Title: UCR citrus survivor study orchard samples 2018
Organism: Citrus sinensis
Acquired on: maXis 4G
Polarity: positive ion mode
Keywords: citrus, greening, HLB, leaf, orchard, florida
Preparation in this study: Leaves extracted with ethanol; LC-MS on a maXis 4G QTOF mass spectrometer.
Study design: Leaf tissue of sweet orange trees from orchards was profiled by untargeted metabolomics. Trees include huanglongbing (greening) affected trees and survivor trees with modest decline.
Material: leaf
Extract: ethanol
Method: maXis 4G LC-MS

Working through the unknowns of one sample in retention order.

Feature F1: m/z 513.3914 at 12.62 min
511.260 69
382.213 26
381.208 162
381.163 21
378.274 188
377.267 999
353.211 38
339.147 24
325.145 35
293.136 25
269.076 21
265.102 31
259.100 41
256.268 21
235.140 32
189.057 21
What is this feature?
Ion formula probably C31H54NaO4+.
Peak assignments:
377.267 = C21H38NaO4+

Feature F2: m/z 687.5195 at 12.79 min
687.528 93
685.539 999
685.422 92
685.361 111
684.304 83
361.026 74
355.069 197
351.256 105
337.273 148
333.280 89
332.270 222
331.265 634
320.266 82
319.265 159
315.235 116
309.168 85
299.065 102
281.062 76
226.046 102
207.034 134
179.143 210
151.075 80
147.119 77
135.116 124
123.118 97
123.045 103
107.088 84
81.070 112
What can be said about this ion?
Ion formula probably C42H71O7+.

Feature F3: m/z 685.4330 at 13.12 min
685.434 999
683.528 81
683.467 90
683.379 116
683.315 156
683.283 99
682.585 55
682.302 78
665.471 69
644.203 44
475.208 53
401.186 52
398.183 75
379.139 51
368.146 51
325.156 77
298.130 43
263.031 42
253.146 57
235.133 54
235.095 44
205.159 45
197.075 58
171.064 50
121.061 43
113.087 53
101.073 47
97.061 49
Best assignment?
Ion formula probably C42H63NaO4P+. This ion alone may not settle the call.

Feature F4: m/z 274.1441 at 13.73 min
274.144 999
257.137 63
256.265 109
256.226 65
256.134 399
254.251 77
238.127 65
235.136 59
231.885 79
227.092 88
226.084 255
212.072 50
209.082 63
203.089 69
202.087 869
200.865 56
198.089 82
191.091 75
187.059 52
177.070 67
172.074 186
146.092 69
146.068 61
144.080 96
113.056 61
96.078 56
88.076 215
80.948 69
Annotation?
Composition C16H20NO3+; not identified further.
Ranked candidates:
Edulinine, COc1c(CC(O)C(C)(C)O)c(=O)n(C)c2ccccc12 as [M+H-H2O]+, p=21%
Orijanone, COc1c(CC(=O)C(C)C)c(=O)n(C)c2ccccc12 as [M+H]+, p=5%
C=C(C)C(O)Cc1c(OC)c2ccccc2n(C)c1=O as [M+H]+, p=4%
none of these, p=70%
Peak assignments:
274.144 = C16H20NO3+ precursor
256.134 = C16H18NO2+
202.087 = C12H12NO2+
177.070 = C14H9+
144.080 = C10H10N+
88.076 = C4H10NO+

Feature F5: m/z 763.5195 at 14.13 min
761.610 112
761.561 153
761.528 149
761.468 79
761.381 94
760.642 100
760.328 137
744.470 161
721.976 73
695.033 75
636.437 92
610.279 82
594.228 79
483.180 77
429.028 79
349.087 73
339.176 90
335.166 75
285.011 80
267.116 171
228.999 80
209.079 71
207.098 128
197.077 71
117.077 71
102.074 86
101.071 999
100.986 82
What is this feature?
Fragments with one fitting formula: 101.071 C4H9N2O+. No formula scored well. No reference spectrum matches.

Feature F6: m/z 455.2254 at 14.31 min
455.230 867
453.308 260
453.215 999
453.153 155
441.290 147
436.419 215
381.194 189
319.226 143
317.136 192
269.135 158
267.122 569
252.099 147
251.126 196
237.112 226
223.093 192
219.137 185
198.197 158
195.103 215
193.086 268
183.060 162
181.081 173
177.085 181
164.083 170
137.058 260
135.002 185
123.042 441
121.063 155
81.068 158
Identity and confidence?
No formula scored well. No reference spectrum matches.
